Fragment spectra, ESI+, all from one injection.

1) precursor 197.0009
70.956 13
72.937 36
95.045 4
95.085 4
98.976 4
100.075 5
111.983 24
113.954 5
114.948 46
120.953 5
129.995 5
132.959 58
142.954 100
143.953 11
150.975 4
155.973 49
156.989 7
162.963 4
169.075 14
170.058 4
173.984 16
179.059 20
Reads as inorganic or metal-containing ion. Estimated probability 0.80. Retention time: 3.1 min.

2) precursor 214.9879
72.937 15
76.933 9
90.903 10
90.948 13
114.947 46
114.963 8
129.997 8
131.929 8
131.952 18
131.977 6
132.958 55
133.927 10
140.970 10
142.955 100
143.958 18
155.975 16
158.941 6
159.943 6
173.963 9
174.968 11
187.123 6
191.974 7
Reads as inorganic or metal-containing ion. Estimated probability 0.80. Retention time: 3.2 min.

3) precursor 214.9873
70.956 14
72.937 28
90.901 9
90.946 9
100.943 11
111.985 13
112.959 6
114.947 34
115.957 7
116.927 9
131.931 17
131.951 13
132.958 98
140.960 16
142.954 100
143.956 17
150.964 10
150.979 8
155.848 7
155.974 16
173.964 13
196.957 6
Reads as inorganic or metal-containing ion. Estimated probability 0.80. Retention time: 3.2 min.

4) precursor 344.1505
102.970 6
198.091 100 C13H12NO+
199.092 11
210.093 8
211.087 9
228.106 14
238.090 26
240.103 35 C15H14NO2+
241.101 8
256.095 39 C15H14NO3+ (loss of C4H8O2)
266.082 45 C16H12NO3+ (loss of C3H10O2)
268.094 9
269.065 6
296.091 35 C17H14NO4+ (loss of C2H8O)
297.097 9
298.107 74 C17H16NO4+ (loss of C2H6O)
299.111 14
310.106 12 C18H16NO4+ (loss of CH6O)
311.114 8
312.124 51 C18H18NO4+ (loss of CH4O)
313.126 12
344.150 32 precursor
C19H22NO5+; most likely C19H21NO5 as [M+H]+. No structure assigned. Estimated probability 0.75. Retention time: 3.2 min.

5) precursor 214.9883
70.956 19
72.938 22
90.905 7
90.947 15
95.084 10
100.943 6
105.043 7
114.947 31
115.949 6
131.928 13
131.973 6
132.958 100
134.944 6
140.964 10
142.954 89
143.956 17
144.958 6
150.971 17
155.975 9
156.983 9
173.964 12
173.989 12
Reads as inorganic or metal-containing ion. Estimated probability 0.80. Retention time: 3.2 min.

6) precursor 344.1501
160.046 6
196.997 6
198.091 100 C13H12NO+
199.097 13 C10H15O4+
210.093 8
214.089 7
238.088 15 C15H12NO2+
240.104 9
256.097 68 C15H14NO3+ (loss of C4H8O2)
266.082 33 C16H12NO3+ (loss of C3H10O2)
267.084 16
270.111 6 C16H16NO3+ (loss of C3H6O2)
272.128 17 C16H18NO3+ (loss of C3H4O2)
282.077 12 C16H12NO4+ (loss of C3H10O)
296.091 16 C17H14NO4+ (loss of C2H8O)
298.107 50 C17H16NO4+ (loss of C2H6O)
299.107 7
300.089 10
302.139 9 C17H20NO4+ (loss of C2H2O)
312.123 63 C18H18NO4+ (loss of CH4O)
313.128 16
344.149 50 precursor
C19H22NO5+; most likely C19H21NO5 as [M+H]+. No structure assigned. Estimated probability 0.76. Retention time: 3.2 min.

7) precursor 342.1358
98.974 15
138.129 13
198.090 8 C13H12NO+
210.089 11
224.086 7
238.085 93 C15H12NO2+
239.090 9
240.076 8
254.110 15
260.917 9
270.112 8 C16H16NO3+ (loss of C3H4O2)
281.909 8
282.075 47 C16H12NO4+ (loss of C3H8O)
296.056 8
296.090 74 C17H14NO4+ (loss of C2H6O)
297.096 17
298.073 12 C16H12NO5+ (loss of C3H8)
308.116 10
310.105 100 C18H16NO4+ (loss of CH4O)
311.111 20
314.071 9
342.132 10 precursor
Tentative composition C19H20NO5+. A better scan would help confirm this. Estimated probability 0.73. Retention time: 3.4 min.
Ranked candidates for C19H21NO6 [M+H-H2O]+: Oxodipine, CCOC(=O)C1=C(C)NC(C)=C(C(=O)OC)C1c1cccc2c1OCO2, p=0.17; not listed, p=0.83

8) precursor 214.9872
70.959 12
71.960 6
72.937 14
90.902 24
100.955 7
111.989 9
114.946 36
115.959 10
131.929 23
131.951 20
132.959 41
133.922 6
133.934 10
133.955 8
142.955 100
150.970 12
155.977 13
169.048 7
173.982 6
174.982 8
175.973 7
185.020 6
Reads as inorganic or metal-containing ion. Estimated probability 0.80. Retention time: 3.5 min.

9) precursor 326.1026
130.051 4 C5H8NO3+
153.100 6
179.043 5
198.090 4 C13H12NO+
217.086 4 C13H13O3+
226.047 7
226.086 25 C14H12NO2+
227.059 6
254.083 81
255.082 5
255.101 4 C16H15O3+ (loss of C2HNO2)
275.099 5
280.061 100 C16H10NO4+ (loss of C2H6O)
281.060 8
282.073 9
283.084 5
284.089 7
297.066 5
298.072 47 C16H12NO5+ (loss of C2H4)
299.075 7
300.088 12 C16H14NO5+ (loss of C2H2)
326.101 50 precursor
Tentative composition C18H16NO5+. Estimated probability 0.72. Retention time: 3.7 min.

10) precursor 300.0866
82.073 4
98.974 7
106.072 4
120.027 4
133.067 8
145.007 3
156.080 5 C11H10N+
160.992 3
167.058 4
180.984 4
198.090 17 C13H12NO+
204.919 3
205.095 5
214.084 4
226.086 10 C14H12NO2+ (loss of C2H2O3)
231.931 4
268.098 5
282.044 4
282.076 100 C16H12NO4+ (loss of H2O)
283.080 23
284.093 10
300.087 12 precursor
C16H14NO5+; most likely C16H13NO5 as [M+H]+. No structure assigned. Estimated probability 0.83. Retention time: 3.7 min.

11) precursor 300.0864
142.007 1
156.081 2
160.994 1
168.081 1
179.007 2
183.088 1
198.092 12 C13H12NO+
199.094 2
212.878 1
226.087 2
227.095 1
240.062 2
254.080 2
256.113 1
272.105 1
282.076 100 C16H12NO4+ (loss of H2O)
283.079 16
284.091 2
300.090 4
C16H14NO5+; most likely C16H13NO5 as [M+H]+. No structure assigned. Estimated probability 0.87. Retention time: 3.8 min.

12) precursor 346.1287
152.064 1
157.069 1
196.073 2
198.091 2
238.087 2
244.874 1
254.081 5 C15H12NO3+ (loss of C3H8O3)
255.083 1
256.097 2
257.100 2
258.113 1
282.051 2
282.075 34 C16H12NO4+ (loss of C2H8O2)
283.077 10
284.082 1
298.069 13 C16H12NO5+ (loss of C2H8O)
299.074 6
300.087 100 C16H14NO5+ (loss of C2H6O)
301.089 17
302.090 3
303.139 1
316.085 1
C18H20NO6+; most likely C18H19NO6 as [M+H]+. No structure assigned. Estimated probability 0.86. Retention time: 3.9 min.

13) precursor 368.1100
137.099 3
156.056 3
164.987 2
180.955 2
197.061 3
211.095 4 C11H15O4+
212.004 3
212.105 3
231.124 3
240.748 2
282.010 3
292.983 3
298.066 3
301.128 3
305.103 3
322.072 4
350.100 80 C18H17NNaO5+ (loss of H2O)
351.103 29
352.099 4
358.090 3
366.100 6
368.110 100 precursor
Tentative composition C18H19NNaO6+. A better scan would help confirm this. Estimated probability 0.79. Retention time: 3.9 min.

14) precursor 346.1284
196.072 1
198.093 1
214.089 2
238.084 1
240.065 2
254.080 7 C15H12NO3+ (loss of C3H8O3)
255.083 1
256.095 1
272.093 2
282.077 39 C16H12NO4+ (loss of C2H8O2)
283.079 11
284.083 1
298.072 10 C16H12NO5+ (loss of C2H8O)
299.077 6
300.086 100 C16H14NO5+ (loss of C2H6O)
301.090 13
318.099 1
C18H20NO6+; most likely C18H19NO6 as [M+H]+. No structure assigned. Estimated probability 0.86. Retention time: 3.9 min.

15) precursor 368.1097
104.993 3
105.065 3
107.084 3
120.991 3
126.059 3
130.051 3
140.068 3
232.065 3
235.044 4
248.030 3
251.062 5
264.024 3
282.078 3
294.129 3
298.071 3
309.039 3
350.100 100 C18H17NNaO5+ (loss of H2O)
351.104 21
352.115 4
365.397 4
366.099 8
368.112 77 precursor
Tentative composition C18H19NNaO6+. Estimated probability 0.69. Retention time: 3.9 min.

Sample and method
Instrument: impact
Time: 72 h
Run type: medium control
Setting: static 24-well plate, 37 C
Medium: SCFM1 artificial sputum medium
Title: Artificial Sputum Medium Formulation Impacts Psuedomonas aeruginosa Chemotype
